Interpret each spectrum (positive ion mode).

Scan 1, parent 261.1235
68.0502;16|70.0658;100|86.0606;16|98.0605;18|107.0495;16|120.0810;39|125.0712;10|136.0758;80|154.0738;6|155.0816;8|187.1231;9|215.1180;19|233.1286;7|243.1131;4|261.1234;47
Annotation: [M+H]+ of C14H16N2O3; probably cyclo(tyrosyl-prolyl), O=C1NC(Cc2ccc(O)cc2)C(=O)N2CCCC12 or a near isomer. Class: Carboxylic acids and derivatives. Observed at 1.4 min.
Candidates for C14H16N2O3 [M+H]+, with the chance of each: cyclo(tyrosyl-prolyl), O=C1NC(Cc2ccc(O)cc2)C(=O)N2CCCC12: 0.88; not listed: 0.12
Fragment ions: 261.1234 C14H17N2O3+ (precursor); 243.1131 C14H15N2O2+ loss of H2O; 233.1286 C13H17N2O2+ loss of CO; 215.1180 C13H15N2O+ loss of CH2O2; 187.1231 C12H15N2+ loss of C2H2O3; 155.0816 C7H11N2O2+; 136.0758 C8H10NO+; 125.0712 C6H9N2O+; 120.0810 C8H10N+; 107.0495 C7H7O+; 98.0605 C5H8NO+; 86.0606 C4H8NO+; 70.0658 C4H8N+; 68.0502 C4H6N+

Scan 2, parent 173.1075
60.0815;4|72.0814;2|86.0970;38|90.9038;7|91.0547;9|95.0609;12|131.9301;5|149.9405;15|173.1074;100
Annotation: Composition C11H13N2+; not identified further. Observed at 1.1 min.

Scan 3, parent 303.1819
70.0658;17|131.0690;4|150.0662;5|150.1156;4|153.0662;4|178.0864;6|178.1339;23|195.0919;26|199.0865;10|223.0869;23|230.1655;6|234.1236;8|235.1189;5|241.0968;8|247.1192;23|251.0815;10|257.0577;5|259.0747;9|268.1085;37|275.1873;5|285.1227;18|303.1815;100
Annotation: C16H23N4O2+; most likely C16H22N4O2 as [M+H]+. No structure assigned. Class: Carboxylic acids and derivatives. Observed at 1.3 min.
Fragment ions: 303.1815 C16H23N4O2+ (precursor); 275.1873 C15H23N4O+ loss of CO; 247.1192 C12H15N4O2+ loss of C4H8; 235.1189 C11H15N4O2+ loss of C5H8; 234.1236 C12H16N3O2+ loss of C4H7N; 230.1655 C14H20N3+ loss of C2H3NO2; 199.0865 C12H11N2O+; 195.0919 C13H11N2+; 178.1339 C10H16N3+; 178.0864 C10H12NO2+; 153.0662 C7H9N2O2+; 150.1156 C9H14N2+•; 150.0662 C7H8N3O+; 70.0658 C4H8N+

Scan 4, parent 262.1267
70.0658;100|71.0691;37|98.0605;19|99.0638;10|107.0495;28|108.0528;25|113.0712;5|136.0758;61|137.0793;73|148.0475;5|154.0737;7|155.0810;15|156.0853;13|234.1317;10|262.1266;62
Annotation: [M+H]+ of C14H16N2O3: cyclo(tyrosyl-prolyl), O=C1NC(Cc2ccc(O)cc2)C(=O)N2CCCC12, or an isomer much like it. Class: Carboxylic acids and derivatives. The selected precursor is its M+1 isotope peak. Observed at 1.0 min.

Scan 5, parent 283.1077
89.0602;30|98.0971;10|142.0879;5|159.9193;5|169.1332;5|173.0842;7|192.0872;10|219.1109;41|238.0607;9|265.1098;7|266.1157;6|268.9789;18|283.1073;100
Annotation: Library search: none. No confident formula. Mass differences fit C2H8NO4P to 142.0879. Small ions: 89.0602 C4H9O2+. Possible markers: 89.0602 (polyethylene glycol unit). Observed at 0.9 min.

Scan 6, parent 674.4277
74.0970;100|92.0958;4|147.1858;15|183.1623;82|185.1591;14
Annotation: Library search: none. Formula candidates: C38H60NO9+ (score 0.12, explains 56%). Small ions: 74.0970 C4H12N+. Observed at 1.3 min.

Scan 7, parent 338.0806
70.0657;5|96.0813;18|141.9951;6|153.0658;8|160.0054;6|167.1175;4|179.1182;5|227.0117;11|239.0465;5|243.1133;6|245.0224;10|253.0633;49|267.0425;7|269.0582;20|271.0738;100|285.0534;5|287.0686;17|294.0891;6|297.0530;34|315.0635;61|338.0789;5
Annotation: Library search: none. No confident formula. Small ions: 153.0658 C7H9N2O2+, 96.0813 C6H10N+. Observed at 1.1 min.

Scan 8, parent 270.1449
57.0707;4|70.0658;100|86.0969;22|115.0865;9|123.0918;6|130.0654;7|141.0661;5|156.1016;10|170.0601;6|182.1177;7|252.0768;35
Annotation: Ion formula probably C12H20N3O4+. Observed at 1.3 min.
Fragment ions: 182.1177 C10H16NO2+ loss of C2H4N2O2; 170.0601 C11H8NO+; 156.1016 C8H14NO2+; 141.0661 C6H9N2O2+; 130.0654 C9H8N+; 123.0918 C7H11N2+; 115.0865 C5H11N2O+; 86.0969 C5H12N+; 70.0658 C4H8N+; 57.0707 C4H9+

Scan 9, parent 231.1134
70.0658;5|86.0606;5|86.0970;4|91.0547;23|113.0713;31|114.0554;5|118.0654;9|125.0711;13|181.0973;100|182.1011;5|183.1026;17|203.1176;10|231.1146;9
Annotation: Composition C13H15N2O2+; not identified further. A better scan would help confirm this. Observed at 1.2 min.
Fragment ions: 231.1146 C13H15N2O2+ (precursor); 203.1176 C12H15N2O+ loss of CO; 181.0973 C9H13N2O2+ loss of C4H2; 125.0711 C6H9N2O+; 118.0654 C8H8N+; 114.0554 C5H8NO2+; 113.0713 C5H9N2O+; 91.0547 C7H7+; 86.0606 C4H8NO+; 70.0658 C4H8N+

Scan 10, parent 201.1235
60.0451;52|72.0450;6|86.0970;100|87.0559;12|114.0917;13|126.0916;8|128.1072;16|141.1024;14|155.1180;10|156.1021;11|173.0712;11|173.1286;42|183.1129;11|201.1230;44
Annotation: C9H17N2O3+; most likely C9H16N2O3 as [M+H]+. No structure assigned. Class: Carboxylic acids and derivatives. Observed at 0.9 min.
Candidates, with the chance of each: CC(C)CC1N=C(O)C(CO)N=C1O as [M+H]+: 0.30; Cyclo-(Ile-Ser), CCC(C)C1NC(=O)C(CO)NC1=O as [M+H]+: 0.14; Serylleucine, CC(C)CC(NC(=O)C(N)CO)C(=O)O as [M+H-H2O]+: 0.05; not listed: 0.51
Fragment ions: 201.1230 C9H17N2O3+ (precursor); 183.1129 C9H15N2O2+ loss of H2O; 173.1286 C8H17N2O2+ loss of CO; 156.1021 C8H14NO2+ loss of CH3NO; 155.1180 C8H15N2O+ loss of CH2O2; 141.1024 C7H13N2O+ loss of C2H4O2; 128.1072 C7H14NO+ loss of C2H3NO2; 126.0916 C7H12NO+ loss of C2H5NO2; 114.0917 C6H12NO+ loss of C3H5NO2; 87.0559 C3H7N2O+; 86.0970 C5H12N+; 72.0450 C3H6NO+; 60.0451 C2H6NO+

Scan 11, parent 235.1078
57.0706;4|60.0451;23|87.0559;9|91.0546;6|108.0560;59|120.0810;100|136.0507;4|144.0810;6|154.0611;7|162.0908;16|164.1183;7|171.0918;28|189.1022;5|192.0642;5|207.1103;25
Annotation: [M+H]+ of C12H14N2O3; a weak lead is CYCLO(-PHE-SER), O=C1NC(Cc2ccccc2)C(=O)NC1CO or something close to it. Class: Carboxylic acids and derivatives. Observed at 1.0 min.
Candidates, with the chance of each: CYCLO(-PHE-SER), O=C1NC(Cc2ccccc2)C(=O)NC1CO as [M+H]+: 0.53; Ser-phe, NC(CO)C(=O)NC(Cc1ccccc1)C(=O)O as [M+H-H2O]+: 0.10; not listed: 0.37
Fragment ions: 189.1022 C11H13N2O+ loss of CH2O2; 171.0918 C11H11N2+ loss of CH2O2 + H2O; 162.0908 C10H12NO+ loss of C2H3NO2; 144.0810 C10H10N+ loss of C2H5NO3; 120.0810 C8H10N+; 91.0546 C7H7+; 87.0559 C3H7N2O+; 60.0451 C2H6NO+; 57.0706 C4H9+

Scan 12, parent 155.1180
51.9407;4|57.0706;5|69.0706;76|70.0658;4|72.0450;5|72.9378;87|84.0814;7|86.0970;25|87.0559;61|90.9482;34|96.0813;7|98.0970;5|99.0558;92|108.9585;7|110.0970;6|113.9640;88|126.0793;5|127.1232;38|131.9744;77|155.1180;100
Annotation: Composition C8H15N2O+; not identified further. A better scan would help confirm this. Observed at 1.4 min.
Fragment ions: 155.1180 C8H15N2O+ (precursor); 127.1232 C7H15N2+ loss of CO; 110.0970 C7H12N+ loss of CH3NO; 99.0558 C4H7N2O+ loss of C4H8; 98.0970 C6H12N+ loss of C2H3NO; 96.0813 C6H10N+ loss of C2H5NO; 87.0559 C3H7N2O+ loss of C5H8; 86.0970 C5H12N+ loss of C3H3NO; 84.0814 C5H10N+ loss of C3H5NO; 72.0450 C3H6NO+ loss of C5H9N; 70.0658 C4H8N+ loss of C4H7NO; 69.0706 C5H9+ loss of C3H6N2O; 57.0706 C4H9+ loss of C4H6N2O

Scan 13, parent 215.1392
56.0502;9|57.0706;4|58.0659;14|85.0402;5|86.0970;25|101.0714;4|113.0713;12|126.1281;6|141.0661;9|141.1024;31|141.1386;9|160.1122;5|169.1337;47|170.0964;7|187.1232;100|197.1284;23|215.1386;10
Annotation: C10H19N2O3+; most likely C10H18N2O3 as [M+H]+. No structure assigned. Observed at 1.0 min.
Candidates for C10H18N2O3 [M+H]+, with the chance of each: CC(C)CC1NC(=O)C(C(C)O)NC1=O: 0.16; 3-butan-2-yl-6-(1-hydroxyethyl)piperazine-2,5-dione, CCC(C)C1NC(=O)C(C(C)O)NC1=O (in silico): 0.10; not listed: 0.74
Fragment ions: 215.1386 C10H19N2O3+ (precursor); 197.1284 C10H17N2O2+ loss of H2O; 169.1337 C9H17N2O+ loss of CH2O2; 141.1386 C8H17N2+ loss of C2H2O3; 141.1024 C7H13N2O+ loss of C3H6O2; 141.0661 C6H9N2O2+ loss of C4H10O; 126.1281 C8H16N+ loss of C2H3NO3; 113.0713 C5H9N2O+; 101.0714 C4H9N2O+; 86.0970 C5H12N+; 85.0402 C3H5N2O+; 58.0659 C3H8N+; 57.0706 C4H9+; 56.0502 C3H6N+

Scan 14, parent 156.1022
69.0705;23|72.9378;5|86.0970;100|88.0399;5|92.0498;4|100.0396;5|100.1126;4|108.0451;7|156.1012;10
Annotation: C8H14NO2+; most likely C8H13NO2 as [M+H]+. No structure assigned. Observed at 1.3 min.
Candidates for C8H13NO2 [M+H]+, with the chance of each: 2-butan-2-yl-3-hydroxy-1,2-dihydropyrrol-5-one, CCC(C)C1NC(=O)C=C1O: 0.08; 3-hydroxy-2-(2-methylpropyl)-1,2-dihydropyrrol-5-one, CC(C)CC1NC(=O)C=C1O: 0.05; not listed: 0.87
Fragment ions: 156.1012 C8H14NO2+ (precursor); 108.0451 C6H6NO+ loss of C2H8O; 100.1126 C6H14N+ loss of C2O2; 100.0396 C4H6NO2+ loss of C4H8; 92.0498 C6H6N+ loss of C2H8O2; 88.0399 C3H6NO2+ loss of C5H8; 86.0970 C5H12N+ loss of C3H2O2; 69.0705 C5H9+ loss of C3H5NO2

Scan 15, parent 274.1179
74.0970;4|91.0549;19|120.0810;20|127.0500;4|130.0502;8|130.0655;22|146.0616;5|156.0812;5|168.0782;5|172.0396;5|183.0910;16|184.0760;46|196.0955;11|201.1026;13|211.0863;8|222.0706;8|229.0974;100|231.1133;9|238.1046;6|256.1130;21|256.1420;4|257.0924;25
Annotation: Reads as metal adduct ion. Observed at 1.4 min.

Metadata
Source: Bacillus subtilis
Study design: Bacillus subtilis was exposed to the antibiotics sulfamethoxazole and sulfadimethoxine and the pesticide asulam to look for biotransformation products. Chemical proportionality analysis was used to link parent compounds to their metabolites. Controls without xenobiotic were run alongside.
Treatment: sulfadimethoxine
Study: ChemProp2-Xenobiotic Metabolism
Keywords: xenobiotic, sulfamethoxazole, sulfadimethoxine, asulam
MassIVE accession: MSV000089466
